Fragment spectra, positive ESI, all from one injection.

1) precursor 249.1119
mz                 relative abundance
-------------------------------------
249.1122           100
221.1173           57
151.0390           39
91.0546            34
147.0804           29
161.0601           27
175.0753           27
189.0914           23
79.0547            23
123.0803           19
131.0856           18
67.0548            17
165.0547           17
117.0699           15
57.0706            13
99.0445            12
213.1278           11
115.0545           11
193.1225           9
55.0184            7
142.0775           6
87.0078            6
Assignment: Best ion formula, uncertain: C14H17O4+.
Peak formulas, by exact mass: 55.0184 C3H3O+ (loss of C11H14O3) | 57.0706 C4H9+ (loss of C10H8O4) | 67.0548 C5H7+ (loss of C9H10O4) | 79.0547 C6H7+ (loss of C8H10O4) | 87.0078 C3H3O3+ (loss of C11H14O) | 91.0546 C7H7+ (loss of C7H10O4) | 99.0445 C5H7O2+ (loss of C9H10O2) | 115.0545 C9H7+ (loss of C5H10O4) | 117.0699 C9H9+ (loss of C5H8O4) | 123.0803 C8H11O+ (loss of C6H6O3) | 131.0856 C10H11+ (loss of C4H6O4) | 142.0775 C11H10+• | 147.0804 C10H11O+ (loss of C4H6O3) | 151.0390 C8H7O3+ (loss of C6H10O) | 161.0601 C10H9O2+ (loss of C4H8O2) | 165.0547 C9H9O3+ (loss of C5H8O) | 175.0753 C11H11O2+ (loss of C3H6O2) | 189.0914 C12H13O2+ (loss of C2H4O2) | 193.1225 C12H17O2+ (loss of C2O2) | 221.1173 C13H17O3+ (loss of CO) | 249.1122 C14H17O4+ (precursor)

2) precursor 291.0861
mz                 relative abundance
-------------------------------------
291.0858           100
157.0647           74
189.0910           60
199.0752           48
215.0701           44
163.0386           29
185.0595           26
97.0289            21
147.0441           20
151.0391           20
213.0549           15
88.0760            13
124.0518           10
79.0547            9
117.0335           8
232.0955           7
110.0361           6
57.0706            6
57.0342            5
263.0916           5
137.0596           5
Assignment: Likely Plumericin, CC=C1C(=O)OC23C=CC4C(C(=O)OC)=COC(OC12)C43 (C15H14O6, [M+H]+). Likely class: Prenol lipids.
Peak formulas, by exact mass: 57.0342 C3H5O+ | 57.0706 C4H9+ | 79.0547 C6H7+ | 97.0289 C5H5O2+ (loss of C10H10O4) | 117.0335 C8H5O+ (loss of C7H10O5) | 124.0518 C7H8O2+• | 137.0596 C8H9O2+ (loss of C7H6O4) | 147.0441 C9H7O2+ (loss of C6H8O4) | 151.0391 C8H7O3+ (loss of C7H8O3) | 157.0647 C11H9O+ (loss of C4H6O5) | 163.0386 C9H7O3+ (loss of C6H8O3) | 185.0595 C12H9O2+ (loss of C3H6O4) | 189.0910 C12H13O2+ (loss of C3H2O4) | 199.0752 C13H11O2+ (loss of C2H4O4) | 213.0549 C13H9O3+ (loss of C2H6O3) | 215.0701 C13H11O3+ (loss of C2H4O3) | 263.0916 C14H15O5+ (loss of CO) | 291.0858 C15H15O6+ (precursor)
Possible structures for C15H14O6 [M+H]+ (probability): Plumericin, CC=C1C(=O)OC23C=CC4C(C(=O)OC)=COC(OC12)C43 (0.85) | not listed (0.15)

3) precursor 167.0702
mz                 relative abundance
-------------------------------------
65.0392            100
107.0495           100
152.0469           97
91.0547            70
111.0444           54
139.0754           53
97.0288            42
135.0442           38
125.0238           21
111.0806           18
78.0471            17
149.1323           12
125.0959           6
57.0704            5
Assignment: Likely formula C9H10O3 ([M+H]+, ion C9H11O3+).
Peak formulas, by exact mass: 65.0392 C5H5+ (loss of C4H6O3) | 78.0471 C6H6+• | 91.0547 C7H7+ (loss of C2H4O3) | 97.0288 C5H5O2+ (loss of C4H6O) | 107.0495 C7H7O+ (loss of C2H4O2) | 111.0444 C6H7O2+ (loss of C3H4O) | 111.0806 C7H11O+ (loss of C2O2) | 125.0238 C6H5O3+ (loss of C3H6) | 135.0442 C8H7O2+ (loss of CH4O) | 139.0754 C8H11O2+ (loss of CO) | 152.0469 C8H8O3+•
Possible structures for C9H10O3 [M+H]+ (probability): 2-ethyl-5-methoxycyclohexa-2,5-diene-1,4-dione, CCC1=CC(=O)C(OC)=CC1=O (0.19) | 4-ethenyl-2-methoxybenzene-1,3-diol, C=Cc1ccc(O)c(OC)c1O (0.08) | 4-ethenyl-6-methoxybenzene-1,3-diol, C=Cc1cc(OC)c(O)cc1O (0.04) | not listed (0.69)

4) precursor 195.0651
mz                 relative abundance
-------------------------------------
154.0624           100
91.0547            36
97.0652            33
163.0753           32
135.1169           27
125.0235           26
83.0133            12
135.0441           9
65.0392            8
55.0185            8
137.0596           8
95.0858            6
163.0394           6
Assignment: Best ion formula, uncertain: C10H11O4+.
Peak formulas, by exact mass: 55.0185 C3H3O+ (loss of C7H8O3) | 65.0392 C5H5+ (loss of C5H6O4) | 83.0133 C4H3O2+ (loss of C6H8O2) | 91.0547 C7H7+ (loss of C3H4O4) | 95.0858 C7H11+ (loss of C3O4) | 97.0652 C6H9O+ (loss of C4H2O3) | 125.0235 C6H5O3+ (loss of C4H6O) | 135.0441 C8H7O2+ (loss of C2H4O2) | 137.0596 C8H9O2+ (loss of C2H2O2) | 154.0624 C8H10O3+• | 163.0394 C9H7O3+ (loss of CH4O)

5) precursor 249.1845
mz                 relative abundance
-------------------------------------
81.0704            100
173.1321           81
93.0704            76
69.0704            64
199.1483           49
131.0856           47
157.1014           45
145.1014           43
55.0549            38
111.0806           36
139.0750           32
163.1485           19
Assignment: Best ion formula, uncertain: C16H25O2+.
Peak formulas, by exact mass: 55.0549 C4H7+ (loss of C12H18O2) | 69.0704 C5H9+ (loss of C11H16O2) | 81.0704 C6H9+ (loss of C10H16O2) | 93.0704 C7H9+ (loss of C9H16O2) | 111.0806 C7H11O+ (loss of C9H14O) | 131.0856 C10H11+ (loss of C6H14O2) | 139.0750 C8H11O2+ (loss of C8H14) | 145.1014 C11H13+ (loss of C5H12O2) | 163.1485 C12H19+ (loss of C4H6O2) | 173.1321 C13H17+ (loss of C3H8O2) | 199.1483 C15H19+ (loss of CH6O2)

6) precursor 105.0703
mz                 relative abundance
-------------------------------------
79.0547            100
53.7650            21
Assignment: Composition C8H9+; not identified further. Possibly formed in the source.
Peak formulas, by exact mass: 79.0547 C6H7+ (loss of C2H2)

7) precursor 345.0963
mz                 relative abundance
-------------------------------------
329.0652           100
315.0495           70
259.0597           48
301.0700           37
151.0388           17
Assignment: Likely formula C18H16O7 ([M+H]+, ion C18H17O7+). Likely class: Flavonoids.
Peak formulas, by exact mass: 151.0388 C8H7O3+ (loss of C10H10O4) | 259.0597 C14H11O5+ (loss of C4H6O2) | 301.0700 C16H13O6+ (loss of C2H4O) | 315.0495 C16H11O7+ (loss of C2H6) | 329.0652 C17H13O7+ (loss of CH4)
Possible structures for C18H16O7 [M+H]+ (probability): COc1ccc(-c2oc3cc(O)cc(O)c3c(=O)c2OC)cc1OC (0.15) | Pachypodol, COc1cc(O)c2c(=O)c(OC)c(-c3ccc(O)c(OC)c3)oc2c1 (0.06) | Ayanin, COc1cc(O)c2c(=O)c(OC)c(-c3ccc(OC)c(O)c3)oc2c1 (0.05) | COc1cc2oc(-c3ccc(O)c(O)c3)c(OC)c(=O)c2c(O)c1C (0.04) | not listed (0.70)

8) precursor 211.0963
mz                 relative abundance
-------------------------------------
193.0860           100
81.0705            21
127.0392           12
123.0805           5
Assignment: Likely formula C11H14O4 ([M+H]+, ion C11H15O4+).
Peak formulas, by exact mass: 81.0705 C6H9+ (loss of C5H6O4) | 123.0805 C8H11O+ (loss of C3H4O3) | 127.0392 C6H7O3+ (loss of C5H8O) | 193.0860 C11H13O3+ (loss of H2O)

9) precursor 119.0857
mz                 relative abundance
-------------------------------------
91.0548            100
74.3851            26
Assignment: Composition C9H11+; not identified further. This scan alone may not settle the call.
Peak formulas, by exact mass: 91.0548 C7H7+ (loss of C2H4)
Possible structures for C9H12O [M+H-H2O]+ (probability): 2-Phenyl-2-propanol, CC(C)(O)c1ccccc1 (0.19) | not listed (0.81)

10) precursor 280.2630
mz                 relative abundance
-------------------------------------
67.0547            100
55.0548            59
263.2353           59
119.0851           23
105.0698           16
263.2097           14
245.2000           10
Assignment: Best ion formula, uncertain: C18H34NO+. This ion alone may not settle the call.
Peak formulas, by exact mass: 55.0548 C4H7+ | 67.0547 C5H7+ | 105.0698 C8H9+ (loss of C10H25NO) | 119.0851 C9H11+ (loss of C9H23NO)
